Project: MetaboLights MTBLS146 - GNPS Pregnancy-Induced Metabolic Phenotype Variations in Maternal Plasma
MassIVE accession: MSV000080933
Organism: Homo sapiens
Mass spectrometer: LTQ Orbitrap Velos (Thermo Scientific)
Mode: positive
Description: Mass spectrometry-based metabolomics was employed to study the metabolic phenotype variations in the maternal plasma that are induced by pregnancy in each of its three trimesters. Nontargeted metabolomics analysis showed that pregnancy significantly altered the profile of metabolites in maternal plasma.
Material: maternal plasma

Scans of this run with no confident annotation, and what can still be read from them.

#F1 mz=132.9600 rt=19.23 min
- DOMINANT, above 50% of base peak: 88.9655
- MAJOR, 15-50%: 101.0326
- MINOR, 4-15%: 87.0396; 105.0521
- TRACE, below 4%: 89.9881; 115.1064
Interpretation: Reads as inorganic or metal-containing ion. This scan alone may not settle the call.

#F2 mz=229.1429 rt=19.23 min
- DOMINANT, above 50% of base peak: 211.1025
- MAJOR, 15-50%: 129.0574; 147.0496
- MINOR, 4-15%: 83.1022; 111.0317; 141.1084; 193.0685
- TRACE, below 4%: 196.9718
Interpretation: Tentative composition C12H21O4+. This scan alone may not settle the call. Much of the strong signal is not assigned to this ion.

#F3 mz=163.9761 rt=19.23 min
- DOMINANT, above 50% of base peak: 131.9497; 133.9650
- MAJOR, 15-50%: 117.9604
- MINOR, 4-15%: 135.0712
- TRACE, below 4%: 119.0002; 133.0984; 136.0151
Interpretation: Reads as inorganic or metal-containing ion. This scan alone may not settle the call.
